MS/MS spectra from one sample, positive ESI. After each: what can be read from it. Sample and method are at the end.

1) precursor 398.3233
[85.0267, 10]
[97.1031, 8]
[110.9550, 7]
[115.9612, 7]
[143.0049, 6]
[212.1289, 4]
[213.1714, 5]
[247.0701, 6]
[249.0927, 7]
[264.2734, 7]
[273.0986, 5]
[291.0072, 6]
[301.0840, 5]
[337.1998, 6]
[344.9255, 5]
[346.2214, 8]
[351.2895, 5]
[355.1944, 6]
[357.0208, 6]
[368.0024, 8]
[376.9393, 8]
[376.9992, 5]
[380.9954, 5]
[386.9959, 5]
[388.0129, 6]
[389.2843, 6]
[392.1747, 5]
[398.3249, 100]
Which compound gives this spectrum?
Best ion formula, uncertain: C23H44NO4+. This scan alone may not settle the call. Eluted at 5.8 min.

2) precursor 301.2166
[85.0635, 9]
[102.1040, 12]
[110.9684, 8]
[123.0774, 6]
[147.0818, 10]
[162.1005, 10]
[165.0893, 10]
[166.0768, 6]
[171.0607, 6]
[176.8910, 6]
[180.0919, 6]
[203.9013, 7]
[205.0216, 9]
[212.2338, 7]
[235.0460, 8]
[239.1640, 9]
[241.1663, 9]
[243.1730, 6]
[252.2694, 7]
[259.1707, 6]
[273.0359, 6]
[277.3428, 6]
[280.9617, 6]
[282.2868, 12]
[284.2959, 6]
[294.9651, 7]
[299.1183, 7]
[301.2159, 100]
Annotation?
Best ion formula, uncertain: C20H29O2+. Eluted at 5.8 min.

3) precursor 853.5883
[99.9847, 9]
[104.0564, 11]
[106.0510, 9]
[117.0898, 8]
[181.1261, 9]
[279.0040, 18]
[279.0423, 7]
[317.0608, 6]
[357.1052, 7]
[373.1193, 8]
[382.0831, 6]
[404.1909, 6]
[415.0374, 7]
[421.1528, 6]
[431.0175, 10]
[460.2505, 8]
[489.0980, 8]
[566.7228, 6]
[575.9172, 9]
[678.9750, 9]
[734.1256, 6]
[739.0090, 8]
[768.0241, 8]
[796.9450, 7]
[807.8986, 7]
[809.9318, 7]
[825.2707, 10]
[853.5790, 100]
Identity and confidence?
Best ion formula, uncertain: C42H86NaO15+. Another ion of the same compound would help confirm this. Eluted at 5.9 min.

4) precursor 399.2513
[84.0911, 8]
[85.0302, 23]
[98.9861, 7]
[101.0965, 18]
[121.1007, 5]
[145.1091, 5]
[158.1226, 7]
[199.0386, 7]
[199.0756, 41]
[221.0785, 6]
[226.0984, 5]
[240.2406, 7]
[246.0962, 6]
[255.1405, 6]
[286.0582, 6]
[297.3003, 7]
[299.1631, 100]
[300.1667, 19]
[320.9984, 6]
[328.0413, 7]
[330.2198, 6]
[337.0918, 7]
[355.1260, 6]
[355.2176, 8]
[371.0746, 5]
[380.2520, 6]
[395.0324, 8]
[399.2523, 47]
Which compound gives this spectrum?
[M+H]+ of C18H39O7P; probably Tri(butoxyethyl)phosphate, CCCCOCCOP(=O)(OCCOCCCC)OCCOCCCC or a near isomer. Estimated probability 0.72. Eluted at 5.9 min.
Possible structures for C18H39O7P [M+H]+ (probability): 55% Tri(butoxyethyl)phosphate, CCCCOCCOP(=O)(OCCOCCCC)OCCOCCCC; 13% tris[1-(2-methylpropoxy)ethyl] phosphate, CC(C)COC(C)OP(=O)(OC(C)OCC(C)C)OC(C)OCC(C)C; 6% tris(1-propoxypropyl) phosphate, CCCOC(CC)OP(=O)(OC(CC)OCCC)OC(CC)OCCC; 26% something else
Peak formulas, by exact mass: 101.0965 C6H13O+; 121.1007 C9H13+; 299.1631 C12H28O6P+ (C6H12O lost); 399.2523 precursor

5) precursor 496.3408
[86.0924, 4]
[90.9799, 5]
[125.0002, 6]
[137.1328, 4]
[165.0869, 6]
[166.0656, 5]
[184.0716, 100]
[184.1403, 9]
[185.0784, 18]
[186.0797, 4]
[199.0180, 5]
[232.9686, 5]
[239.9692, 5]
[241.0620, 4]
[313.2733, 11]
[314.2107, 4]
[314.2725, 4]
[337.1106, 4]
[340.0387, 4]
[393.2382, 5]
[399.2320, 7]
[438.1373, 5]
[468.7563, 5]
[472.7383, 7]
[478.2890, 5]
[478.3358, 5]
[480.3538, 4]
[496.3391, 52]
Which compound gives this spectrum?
The ion is C24H51NO7P+. Eluted at 5.9 min.

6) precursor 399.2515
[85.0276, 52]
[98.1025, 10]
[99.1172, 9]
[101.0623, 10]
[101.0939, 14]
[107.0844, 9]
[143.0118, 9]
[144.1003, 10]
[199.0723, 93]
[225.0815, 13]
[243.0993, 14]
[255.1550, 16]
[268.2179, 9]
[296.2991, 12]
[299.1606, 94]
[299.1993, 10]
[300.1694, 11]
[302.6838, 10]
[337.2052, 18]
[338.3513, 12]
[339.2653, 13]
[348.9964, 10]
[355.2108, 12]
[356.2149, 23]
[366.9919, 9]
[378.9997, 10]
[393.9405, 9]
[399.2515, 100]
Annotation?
[M+H]+ of C18H39O7P; probably Tri(butoxyethyl)phosphate, CCCCOCCOP(=O)(OCCOCCCC)OCCOCCCC or a near isomer. Likely class: Organic phosphoric acids and derivatives. Estimated probability 0.72. Eluted at 6.0 min.
Possible structures for C18H39O7P [M+H]+ (probability): 67% Tri(butoxyethyl)phosphate, CCCCOCCOP(=O)(OCCOCCCC)OCCOCCCC; 5% tris[1-(2-methylpropoxy)ethyl] phosphate, CC(C)COC(C)OP(=O)(OC(C)OCC(C)C)OC(C)OCC(C)C; 28% something else
Peak formulas, by exact mass: 85.0276 C4H5O2+; 99.1172 C7H15+; 107.0844 C8H11+; 199.0723 C6H16O5P+; 243.0993 C8H20O6P+ (C10H20O lost); 299.1606 C12H28O6P+ (C6H12O lost); 299.1993 C13H32O5P+ (C5H8O2 lost); 399.2515 precursor

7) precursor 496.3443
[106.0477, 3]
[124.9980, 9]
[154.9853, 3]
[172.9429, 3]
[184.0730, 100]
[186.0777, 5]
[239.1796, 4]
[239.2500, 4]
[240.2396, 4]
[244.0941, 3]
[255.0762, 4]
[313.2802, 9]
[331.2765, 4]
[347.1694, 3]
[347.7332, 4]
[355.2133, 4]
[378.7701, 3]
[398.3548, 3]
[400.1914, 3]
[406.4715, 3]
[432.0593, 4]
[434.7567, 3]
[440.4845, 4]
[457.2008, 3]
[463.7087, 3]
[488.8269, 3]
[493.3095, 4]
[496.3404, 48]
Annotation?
The ion is C24H51NO7P+. This scan alone may not settle the call. Estimated probability 0.96. Eluted at 6.0 min.
Peak formulas, by exact mass: 184.0730 C5H15NO4P+; 239.1796 C18H23+; 496.3404 precursor

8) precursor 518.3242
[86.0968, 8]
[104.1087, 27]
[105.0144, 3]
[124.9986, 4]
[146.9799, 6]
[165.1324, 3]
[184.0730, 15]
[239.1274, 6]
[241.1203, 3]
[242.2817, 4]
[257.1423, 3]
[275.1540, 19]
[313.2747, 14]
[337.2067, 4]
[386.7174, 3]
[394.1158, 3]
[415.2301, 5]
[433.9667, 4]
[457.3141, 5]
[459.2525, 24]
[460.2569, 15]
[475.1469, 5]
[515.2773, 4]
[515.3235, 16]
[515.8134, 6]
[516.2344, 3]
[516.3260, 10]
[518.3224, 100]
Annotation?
Best ion formula, uncertain: C24H50NNaO7P+. Eluted at 6.1 min.

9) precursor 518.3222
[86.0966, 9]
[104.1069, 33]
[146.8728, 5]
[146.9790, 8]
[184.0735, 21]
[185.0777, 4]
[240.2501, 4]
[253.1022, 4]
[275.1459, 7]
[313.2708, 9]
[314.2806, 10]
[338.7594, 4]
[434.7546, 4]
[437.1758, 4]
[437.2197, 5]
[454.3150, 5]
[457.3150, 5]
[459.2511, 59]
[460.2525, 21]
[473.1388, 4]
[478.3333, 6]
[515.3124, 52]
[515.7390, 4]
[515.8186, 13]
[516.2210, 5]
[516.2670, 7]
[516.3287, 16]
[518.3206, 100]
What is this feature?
A weak lead: LPC 16:0, C24H50NO7P, [M+Na]+. Estimated probability 0.63. Eluted at 6.1 min.
Peak formulas, by exact mass: 86.0966 C5H12N+; 104.1069 C5H14NO+; 459.2511 C21H41NaO7P+ (C3H9N lost); 478.3333 C24H49NO6P+ (HNaO lost); 518.3206 precursor

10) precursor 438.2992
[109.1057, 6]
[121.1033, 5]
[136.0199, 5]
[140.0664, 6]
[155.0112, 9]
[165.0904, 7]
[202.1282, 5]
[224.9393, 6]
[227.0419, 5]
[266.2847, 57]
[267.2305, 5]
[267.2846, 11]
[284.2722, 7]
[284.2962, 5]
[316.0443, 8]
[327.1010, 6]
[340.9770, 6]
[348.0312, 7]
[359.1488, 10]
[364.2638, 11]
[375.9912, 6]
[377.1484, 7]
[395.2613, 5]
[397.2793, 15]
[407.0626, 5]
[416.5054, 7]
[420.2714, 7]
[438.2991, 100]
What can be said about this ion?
Best ion formula, uncertain: C21H45NO6P+. Eluted at 6.1 min.

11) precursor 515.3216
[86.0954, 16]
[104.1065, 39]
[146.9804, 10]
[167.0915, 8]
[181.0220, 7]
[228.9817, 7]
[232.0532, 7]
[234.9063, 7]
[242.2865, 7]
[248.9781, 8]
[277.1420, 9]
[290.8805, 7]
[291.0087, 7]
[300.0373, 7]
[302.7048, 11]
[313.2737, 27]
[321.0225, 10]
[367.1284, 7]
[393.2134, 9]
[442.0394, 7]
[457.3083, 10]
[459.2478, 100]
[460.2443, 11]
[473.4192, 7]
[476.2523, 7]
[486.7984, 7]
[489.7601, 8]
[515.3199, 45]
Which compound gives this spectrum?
Fragments with one fitting formula: 104.1065 C5H14NO+, 86.0954 C5H12N+. Possible markers: 104.1065 (choline), 86.0954 (leucine or isoleucine immonium). Eluted at 6.2 min.

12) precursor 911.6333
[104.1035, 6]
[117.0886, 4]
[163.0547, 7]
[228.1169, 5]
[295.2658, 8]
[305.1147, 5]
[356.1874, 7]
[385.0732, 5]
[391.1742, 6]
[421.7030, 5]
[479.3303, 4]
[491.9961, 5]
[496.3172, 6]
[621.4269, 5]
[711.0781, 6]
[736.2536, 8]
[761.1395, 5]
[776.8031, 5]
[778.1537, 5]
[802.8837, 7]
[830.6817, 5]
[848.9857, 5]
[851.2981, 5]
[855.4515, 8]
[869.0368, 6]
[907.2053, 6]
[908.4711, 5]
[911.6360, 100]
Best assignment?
Best ion formula, uncertain: C45H92NaO16+. Another ion of the same compound would help confirm this. Eluted at 6.2 min.

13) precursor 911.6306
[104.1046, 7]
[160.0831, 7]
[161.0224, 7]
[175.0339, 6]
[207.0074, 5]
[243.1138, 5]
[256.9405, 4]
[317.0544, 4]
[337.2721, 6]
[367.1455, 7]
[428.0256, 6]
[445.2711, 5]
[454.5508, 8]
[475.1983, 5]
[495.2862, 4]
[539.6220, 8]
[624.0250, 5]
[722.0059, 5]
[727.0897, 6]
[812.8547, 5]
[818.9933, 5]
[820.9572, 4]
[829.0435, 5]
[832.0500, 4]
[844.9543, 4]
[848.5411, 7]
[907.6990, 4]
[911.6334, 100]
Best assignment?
The ion is C45H92NaO16+. Another ion of the same compound would help confirm this. Eluted at 6.2 min.

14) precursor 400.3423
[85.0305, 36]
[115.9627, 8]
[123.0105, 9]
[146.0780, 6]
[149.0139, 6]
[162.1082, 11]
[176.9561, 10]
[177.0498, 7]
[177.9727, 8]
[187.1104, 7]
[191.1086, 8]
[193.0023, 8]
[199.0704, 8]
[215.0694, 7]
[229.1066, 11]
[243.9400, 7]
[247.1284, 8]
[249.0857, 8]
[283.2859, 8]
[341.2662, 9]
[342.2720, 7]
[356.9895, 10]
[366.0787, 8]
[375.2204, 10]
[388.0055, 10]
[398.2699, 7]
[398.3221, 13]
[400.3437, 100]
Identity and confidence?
Best ion formula, uncertain: C23H46NO4+. Eluted at 6.2 min.

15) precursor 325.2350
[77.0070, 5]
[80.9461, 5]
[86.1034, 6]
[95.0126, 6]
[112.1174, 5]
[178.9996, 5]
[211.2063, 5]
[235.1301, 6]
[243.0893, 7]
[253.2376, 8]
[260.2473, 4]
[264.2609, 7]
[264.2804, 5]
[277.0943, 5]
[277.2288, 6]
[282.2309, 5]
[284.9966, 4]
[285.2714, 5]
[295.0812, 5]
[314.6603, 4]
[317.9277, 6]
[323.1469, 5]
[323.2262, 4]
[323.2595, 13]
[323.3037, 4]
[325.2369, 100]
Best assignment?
The ion is C17H34NaO4+. Another ion of the same compound would help confirm this. Eluted at 6.2 min.

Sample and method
Sample origin: Homo sapiens
MS platform: impact
Study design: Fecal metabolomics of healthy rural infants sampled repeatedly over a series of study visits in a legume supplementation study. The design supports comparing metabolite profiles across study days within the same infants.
Sample metadata: material: feces; time: day 6; extract: ethanol-water (9:1); clinical group: healthy; method: C18 reverse phase, ESI positive, Maxis Impact HD
Title: Malawi Legume Study
